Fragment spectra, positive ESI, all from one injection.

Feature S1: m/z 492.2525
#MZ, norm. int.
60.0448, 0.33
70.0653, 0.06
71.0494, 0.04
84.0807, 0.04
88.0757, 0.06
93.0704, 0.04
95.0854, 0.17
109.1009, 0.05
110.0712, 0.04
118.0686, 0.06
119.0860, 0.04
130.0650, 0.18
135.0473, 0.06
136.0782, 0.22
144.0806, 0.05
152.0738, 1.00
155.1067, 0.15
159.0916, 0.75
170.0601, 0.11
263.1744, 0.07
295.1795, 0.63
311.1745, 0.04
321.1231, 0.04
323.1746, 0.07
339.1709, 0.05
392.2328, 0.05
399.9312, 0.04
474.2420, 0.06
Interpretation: Tentative composition C25H38N3O5S+. Confidence 0.53. Retention 4.3 min.
Peak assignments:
60.0448 = C2H6NO+
70.0653 = C4H8N+
88.0757 = C4H10NO+
95.0854 = C7H11+
109.1009 = C8H13+
118.0686 = C5H12NS+
130.0650 = C9H8N+
135.0473 = C5H11O2S+
136.0782 = C5H14NOS+
144.0806 = C10H10N+
152.0738 = C5H14NO2S+
155.1067 = C9H15O2+
159.0916 = C10H11N2+
263.1744 = C15H23N2O2+
295.1795 = C19H23N2O+ (C6H15NO4S lost)
323.1746 = C20H23N2O2+ (C5H15NO3S lost)
339.1709 = C20H23N2O3+ (C5H15NO2S lost)
392.2328 = C24H30N3O2+ (CH8O3S lost)
474.2420 = C25H36N3O4S+ (H2O lost)

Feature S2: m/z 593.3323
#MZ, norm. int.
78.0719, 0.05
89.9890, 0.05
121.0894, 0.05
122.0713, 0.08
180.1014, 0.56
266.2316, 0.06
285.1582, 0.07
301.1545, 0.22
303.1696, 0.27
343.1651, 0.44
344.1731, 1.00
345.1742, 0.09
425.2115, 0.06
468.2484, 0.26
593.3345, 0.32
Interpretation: Tentatively Urobilinogen, CCC1=C(C)C(Cc2[nH]c(Cc3[nH]c(CC4NC(=O)C(C)=C4CC)c(C)c3CCC(=O)O)c(CCC(=O)O)c2C)NC1=O (C33H44N4O6, [M+H]+). Confidence 0.59. Retention 4.3 min.
Possible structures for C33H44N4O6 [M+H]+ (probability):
Urobilinogen, CCC1=C(C)C(Cc2[nH]c(Cc3[nH]c(CC4NC(=O)C(C)=C4CC)c(C)c3CCC(=O)O)c(CCC(=O)O)c2C)NC1=O 59%
CCC=C(C)C(Cc1[nH]c(C=C2N=C(CC3NC(=O)C(C)=C3CC)C(C)=C2CCC(=O)O)c(CCC(=O)O)c1C)NC=O 5%
something else 36%
Peak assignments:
122.0713 = C6H8N3+
180.1014 = C10H14NO2+
285.1582 = C17H21N2O2+
301.1545 = C17H21N2O3+
303.1696 = C17H23N2O3+
343.1651 = C19H23N2O4+
344.1731 = C19H24N2O4+•
468.2484 = C26H34N3O5+ (C7H11NO lost)
593.3345 = C33H45N4O6+ precursor

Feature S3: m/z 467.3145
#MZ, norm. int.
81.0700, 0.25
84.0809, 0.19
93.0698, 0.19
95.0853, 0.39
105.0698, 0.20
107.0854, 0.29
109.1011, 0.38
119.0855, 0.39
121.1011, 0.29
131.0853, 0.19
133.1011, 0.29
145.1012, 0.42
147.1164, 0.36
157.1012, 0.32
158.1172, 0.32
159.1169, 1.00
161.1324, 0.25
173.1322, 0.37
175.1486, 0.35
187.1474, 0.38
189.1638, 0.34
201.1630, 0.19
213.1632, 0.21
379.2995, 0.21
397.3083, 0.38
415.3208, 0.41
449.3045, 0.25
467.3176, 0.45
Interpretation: Neutral losses: H2O to 449.3045. Low-mass fragments fit 173.1322 C13H17+, 161.1324 C12H17+, 159.1169 C12H15+, 157.1012 C12H13+, 147.1164 C11H15+, 145.1012 C11H13+, 133.1011 C10H13+, 131.0853 C10H11+, 121.1011 C9H13+, 119.0855 C9H11+, 109.1011 C8H13+, 107.0854 C8H11+, 105.0698 C8H9+, 95.0853 C7H11+, 93.0698 C7H9+, 84.0809 C5H10N+, 81.0700 C6H9+. Commonly read as 84.0809 (lysine or pipecolate immonium), though other structures fit. Retention 4.3 min.

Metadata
Organism: Mus musculus
MS platform: Q Exactive
Run details: latitude and longitude as deposited: 42.06 N, 87.67 W; method: C18 reverse phase, positive mode, Q Exactive; material: stool; strain: C57BL/6N; extract: methanol-water (1:1); sleep: ad libitum; treatment: MV; time: surgery
Study: ONR Primary - Stool
